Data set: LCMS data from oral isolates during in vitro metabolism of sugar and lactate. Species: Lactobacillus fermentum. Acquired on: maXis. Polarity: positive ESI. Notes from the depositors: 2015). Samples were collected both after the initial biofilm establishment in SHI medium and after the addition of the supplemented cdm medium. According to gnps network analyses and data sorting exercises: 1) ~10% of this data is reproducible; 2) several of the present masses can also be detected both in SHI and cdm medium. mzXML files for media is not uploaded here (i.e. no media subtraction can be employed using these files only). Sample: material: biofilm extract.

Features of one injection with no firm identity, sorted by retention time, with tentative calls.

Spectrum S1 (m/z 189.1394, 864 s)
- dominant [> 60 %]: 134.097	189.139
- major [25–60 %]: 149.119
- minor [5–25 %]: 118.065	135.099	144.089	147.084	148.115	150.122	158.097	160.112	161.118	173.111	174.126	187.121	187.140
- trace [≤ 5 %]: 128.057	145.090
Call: Composition C12H17N2+; not identified further. This scan alone may not settle the call.

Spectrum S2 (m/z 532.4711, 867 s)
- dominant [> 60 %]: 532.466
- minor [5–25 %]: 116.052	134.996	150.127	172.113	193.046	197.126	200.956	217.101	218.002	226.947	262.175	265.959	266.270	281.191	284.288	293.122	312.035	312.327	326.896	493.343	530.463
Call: Best ion formula, uncertain: C32H63NNaO3+. This ion alone may not settle the call.

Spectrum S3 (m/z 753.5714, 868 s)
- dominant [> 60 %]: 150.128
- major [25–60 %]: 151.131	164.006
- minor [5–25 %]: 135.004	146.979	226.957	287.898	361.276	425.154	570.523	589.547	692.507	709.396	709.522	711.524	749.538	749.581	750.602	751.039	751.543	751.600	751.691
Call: Losses from the precursor: C3H6 to 711.524. Low-mass fragments fit 150.128 C10H16N+.

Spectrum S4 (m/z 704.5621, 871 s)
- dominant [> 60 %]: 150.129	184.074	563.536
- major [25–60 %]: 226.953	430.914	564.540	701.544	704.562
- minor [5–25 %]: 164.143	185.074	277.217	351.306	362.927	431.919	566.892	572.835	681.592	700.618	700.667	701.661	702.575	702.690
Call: Losses from the precursor: C2H8NO4P to 563.536. Best ion formula, uncertain: C39H79NO7P+. Class: Glycerophospholipids.
